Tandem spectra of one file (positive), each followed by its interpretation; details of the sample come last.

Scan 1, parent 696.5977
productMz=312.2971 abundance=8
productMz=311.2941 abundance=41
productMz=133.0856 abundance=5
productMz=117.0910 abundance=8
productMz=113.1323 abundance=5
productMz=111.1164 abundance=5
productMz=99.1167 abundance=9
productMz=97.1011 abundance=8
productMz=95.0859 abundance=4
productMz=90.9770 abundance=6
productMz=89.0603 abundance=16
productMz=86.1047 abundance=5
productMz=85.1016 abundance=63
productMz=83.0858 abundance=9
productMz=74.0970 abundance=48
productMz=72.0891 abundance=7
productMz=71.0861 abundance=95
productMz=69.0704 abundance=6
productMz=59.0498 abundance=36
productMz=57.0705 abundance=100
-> By mass alone: 117.0910 C6H13O2+, 99.1167 C7H15+, 97.1011 C7H13+, 89.0603 C4H9O2+, 85.1016 C6H13+, 83.0858 C6H11+, 74.0970 C4H12N+, 71.0861 C5H11+, 69.0704 C5H9+. Retention time: 739 s.

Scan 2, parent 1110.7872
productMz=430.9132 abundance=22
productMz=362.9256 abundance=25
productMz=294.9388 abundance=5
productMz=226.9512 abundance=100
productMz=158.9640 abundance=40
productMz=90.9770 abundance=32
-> Likely salt cluster ion: C16H12O28F6Na15+. Retention time: 741 s.

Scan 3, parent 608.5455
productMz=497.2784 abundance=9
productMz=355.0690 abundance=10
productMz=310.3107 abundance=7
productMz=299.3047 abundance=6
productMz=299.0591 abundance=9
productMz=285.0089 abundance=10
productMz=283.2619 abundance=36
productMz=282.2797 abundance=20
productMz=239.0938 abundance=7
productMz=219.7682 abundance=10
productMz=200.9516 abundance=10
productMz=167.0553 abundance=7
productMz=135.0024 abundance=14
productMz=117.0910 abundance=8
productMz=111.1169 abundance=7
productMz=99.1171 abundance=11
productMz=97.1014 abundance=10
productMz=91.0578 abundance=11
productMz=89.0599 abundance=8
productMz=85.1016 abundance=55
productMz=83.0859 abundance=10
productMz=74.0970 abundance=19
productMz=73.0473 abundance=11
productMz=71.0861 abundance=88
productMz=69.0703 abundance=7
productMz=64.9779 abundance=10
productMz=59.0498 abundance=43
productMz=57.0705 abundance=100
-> By mass alone: 117.0910 C6H13O2+, 111.1169 C8H15+, 99.1171 C7H15+, 97.1014 C7H13+, 89.0599 C4H9O2+, 85.1016 C6H13+, 83.0859 C6H11+, 74.0970 C4H12N+, 71.0861 C5H11+, 69.0703 C5H9+. Retention time: 744 s.

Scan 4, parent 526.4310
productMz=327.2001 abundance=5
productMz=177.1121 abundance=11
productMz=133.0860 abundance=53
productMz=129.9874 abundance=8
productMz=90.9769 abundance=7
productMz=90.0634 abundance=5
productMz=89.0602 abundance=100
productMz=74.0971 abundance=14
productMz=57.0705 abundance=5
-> Ion formula probably C27H60NO8+. Likely class: Organooxygen compounds. Retention time: 746 s.
Annotated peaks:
  57.0705 C4H9+
Possible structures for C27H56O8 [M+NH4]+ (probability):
  0.24 CCCCCCCCCCCCCOCCOCCOCCOCCOCCOCCOCCO
  0.03 CC(C)CCCCCCCCCCOCCOCCOCCOCCOCCOCCOCCO
  0.03 CCCCCCCCCCCC(C)OCCOCCOCCOCCOCCOCCOCCO (in silico)
  0.70 other

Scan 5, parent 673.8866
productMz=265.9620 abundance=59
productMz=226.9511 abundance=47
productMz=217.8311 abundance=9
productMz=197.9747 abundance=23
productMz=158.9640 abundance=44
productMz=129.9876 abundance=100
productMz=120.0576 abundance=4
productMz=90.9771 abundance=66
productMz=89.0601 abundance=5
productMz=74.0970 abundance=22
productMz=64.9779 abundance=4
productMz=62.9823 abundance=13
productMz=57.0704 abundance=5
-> Likely inorganic or metal-containing ion. Retention time: 748 s.

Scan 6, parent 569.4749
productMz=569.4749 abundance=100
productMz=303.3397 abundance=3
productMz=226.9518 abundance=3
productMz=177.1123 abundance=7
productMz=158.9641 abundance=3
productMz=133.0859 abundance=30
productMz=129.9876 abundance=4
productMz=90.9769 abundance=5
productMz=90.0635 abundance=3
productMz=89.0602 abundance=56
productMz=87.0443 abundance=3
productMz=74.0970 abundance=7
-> By mass alone: 133.0859 C6H13O3+, 89.0602 C4H9O2+, 74.0970 C4H12N+. Retention time: 749 s.

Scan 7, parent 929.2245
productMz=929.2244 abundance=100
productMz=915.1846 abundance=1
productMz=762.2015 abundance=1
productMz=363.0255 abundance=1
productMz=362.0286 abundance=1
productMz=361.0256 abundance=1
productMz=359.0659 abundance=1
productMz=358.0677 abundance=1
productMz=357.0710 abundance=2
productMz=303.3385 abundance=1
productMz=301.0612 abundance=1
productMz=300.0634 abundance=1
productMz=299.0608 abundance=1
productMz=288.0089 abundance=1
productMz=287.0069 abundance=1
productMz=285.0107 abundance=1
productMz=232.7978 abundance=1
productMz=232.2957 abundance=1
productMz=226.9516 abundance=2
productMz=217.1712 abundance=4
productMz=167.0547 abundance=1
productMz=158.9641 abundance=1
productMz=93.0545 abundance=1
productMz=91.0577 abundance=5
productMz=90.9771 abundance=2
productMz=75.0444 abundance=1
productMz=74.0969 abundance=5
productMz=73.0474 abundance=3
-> By mass alone: 93.0545 C3H9O3+, 75.0444 C3H7O2+, 74.0969 C4H12N+. Retention time: 750 s.

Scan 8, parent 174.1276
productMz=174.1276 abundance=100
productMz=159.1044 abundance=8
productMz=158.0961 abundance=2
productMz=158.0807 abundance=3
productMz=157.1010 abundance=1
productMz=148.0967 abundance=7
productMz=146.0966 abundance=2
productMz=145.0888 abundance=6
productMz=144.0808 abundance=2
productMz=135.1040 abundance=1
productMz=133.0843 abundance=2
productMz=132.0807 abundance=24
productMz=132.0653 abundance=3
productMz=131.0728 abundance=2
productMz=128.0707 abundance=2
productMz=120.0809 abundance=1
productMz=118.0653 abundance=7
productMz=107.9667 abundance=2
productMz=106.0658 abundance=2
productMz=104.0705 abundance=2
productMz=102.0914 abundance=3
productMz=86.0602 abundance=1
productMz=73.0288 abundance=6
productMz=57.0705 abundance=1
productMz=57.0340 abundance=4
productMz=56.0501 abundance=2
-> Likely 2,2,4-Trimethyl-1,2-dihydroquinoline, CC1=CC(C)(C)Nc2ccccc21 (C12H15N, [M+H]+). Retention time: 751 s.
Annotated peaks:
  56.0501 C3H6N+
  57.0705 C4H9+
  106.0658 C7H8N+ (loss of C5H8)
  118.0653 C8H8N+ (loss of C4H8)
  120.0809 C8H10N+ (loss of C4H6)
  132.0807 C9H10N+ (loss of C3H6)
  144.0808 C10H10N+ (loss of C2H6)
  145.0888 C10H11N+•
  146.0966 C10H12N+ (loss of C2H4)
  157.1010 C12H13+ (loss of NH3)
  158.0961 C11H12N+ (loss of CH4)
  159.1044 C11H13N+•
  174.1276 precursor
Possible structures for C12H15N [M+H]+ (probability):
  0.72 2,2,4-Trimethyl-1,2-dihydroquinoline, CC1=CC(C)(C)Nc2ccccc21
  0.28 other

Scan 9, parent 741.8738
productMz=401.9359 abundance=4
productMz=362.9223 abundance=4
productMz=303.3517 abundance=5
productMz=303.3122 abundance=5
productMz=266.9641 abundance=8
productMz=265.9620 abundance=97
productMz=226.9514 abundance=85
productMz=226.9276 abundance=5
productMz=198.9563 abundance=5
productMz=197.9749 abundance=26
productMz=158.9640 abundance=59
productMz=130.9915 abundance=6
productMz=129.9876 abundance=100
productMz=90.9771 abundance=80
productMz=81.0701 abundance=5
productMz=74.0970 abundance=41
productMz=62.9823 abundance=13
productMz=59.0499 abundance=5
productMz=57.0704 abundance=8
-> By mass alone: 81.0701 C6H9+, 74.0970 C4H12N+, 57.0704 C4H9+. Retention time: 752 s.

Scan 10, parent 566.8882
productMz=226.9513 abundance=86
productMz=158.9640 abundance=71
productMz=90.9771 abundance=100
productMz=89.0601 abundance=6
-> Likely inorganic or metal-containing ion. Retention time: 753 s.

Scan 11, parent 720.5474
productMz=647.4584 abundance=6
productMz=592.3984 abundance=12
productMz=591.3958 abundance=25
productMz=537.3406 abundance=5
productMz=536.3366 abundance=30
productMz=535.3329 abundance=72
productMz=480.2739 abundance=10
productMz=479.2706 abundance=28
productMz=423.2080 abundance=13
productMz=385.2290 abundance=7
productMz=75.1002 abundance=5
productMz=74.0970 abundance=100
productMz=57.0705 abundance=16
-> Ion formula probably C46H75NO3P+. Retention time: 753 s.

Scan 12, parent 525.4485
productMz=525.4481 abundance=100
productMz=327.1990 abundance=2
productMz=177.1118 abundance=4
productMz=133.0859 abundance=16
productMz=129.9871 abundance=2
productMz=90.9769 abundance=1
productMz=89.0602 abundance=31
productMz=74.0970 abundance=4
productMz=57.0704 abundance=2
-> By mass alone: 133.0859 C6H13O3+, 89.0602 C4H9O2+, 74.0970 C4H12N+, 57.0704 C4H9+. Retention time: 755 s.

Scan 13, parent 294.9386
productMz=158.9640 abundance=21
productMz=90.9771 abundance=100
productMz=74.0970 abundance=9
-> Likely inorganic or metal-containing ion. Retention time: 755 s.

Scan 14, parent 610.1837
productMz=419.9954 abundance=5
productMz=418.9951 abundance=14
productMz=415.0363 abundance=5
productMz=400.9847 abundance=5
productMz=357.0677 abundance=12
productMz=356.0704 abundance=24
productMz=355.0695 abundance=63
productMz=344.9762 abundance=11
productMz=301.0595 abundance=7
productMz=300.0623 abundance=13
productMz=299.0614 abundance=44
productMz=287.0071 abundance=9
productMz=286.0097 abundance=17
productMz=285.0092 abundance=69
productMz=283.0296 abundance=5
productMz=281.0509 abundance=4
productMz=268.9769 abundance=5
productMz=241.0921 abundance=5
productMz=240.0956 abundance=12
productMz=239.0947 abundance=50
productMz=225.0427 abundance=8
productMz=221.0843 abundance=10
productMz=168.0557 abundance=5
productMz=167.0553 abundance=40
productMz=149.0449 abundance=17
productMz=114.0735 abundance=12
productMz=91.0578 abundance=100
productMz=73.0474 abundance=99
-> Likely siloxane background ion. Retention time: 756 s.

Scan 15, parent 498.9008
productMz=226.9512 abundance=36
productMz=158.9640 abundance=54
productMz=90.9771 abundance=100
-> Likely salt cluster ion: C7H3O10F6Na6+. Retention time: 757 s.

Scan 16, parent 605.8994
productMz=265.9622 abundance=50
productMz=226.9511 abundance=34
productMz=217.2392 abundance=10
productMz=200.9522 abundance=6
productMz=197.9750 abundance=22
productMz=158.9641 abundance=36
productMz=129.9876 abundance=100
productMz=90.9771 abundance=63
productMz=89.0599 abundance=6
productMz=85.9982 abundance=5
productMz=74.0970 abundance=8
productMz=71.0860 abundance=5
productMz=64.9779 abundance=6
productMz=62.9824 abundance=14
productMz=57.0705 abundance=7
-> Likely inorganic or metal-containing ion. Retention time: 757 s.

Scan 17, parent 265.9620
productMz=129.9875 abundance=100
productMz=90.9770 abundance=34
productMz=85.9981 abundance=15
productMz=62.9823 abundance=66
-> Likely inorganic or metal-containing ion. Retention time: 759 s.

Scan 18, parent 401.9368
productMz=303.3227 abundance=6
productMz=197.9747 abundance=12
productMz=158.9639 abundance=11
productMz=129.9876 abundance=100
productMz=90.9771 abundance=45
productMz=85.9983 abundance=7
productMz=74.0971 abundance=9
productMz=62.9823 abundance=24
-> Likely inorganic or metal-containing ion. Retention time: 759 s.

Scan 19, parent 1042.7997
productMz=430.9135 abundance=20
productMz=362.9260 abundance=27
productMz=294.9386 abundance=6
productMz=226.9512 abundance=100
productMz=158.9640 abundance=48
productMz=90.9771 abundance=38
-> Likely salt cluster ion: C15H11O26F6Na14+. Retention time: 761 s.

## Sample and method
Source given for the study: environmental samples
Instrument: Q Exactive HF
Preparation in this study: Soil extracts analysed by LC-MS/MS on a Q Exactive HF in positive mode.
Setting: forest
Method: positive mode LC-MS/MS, Q Exactive HF
Material: forest soil
Study: Tuebingen Forest Soil Meta-Metabolome
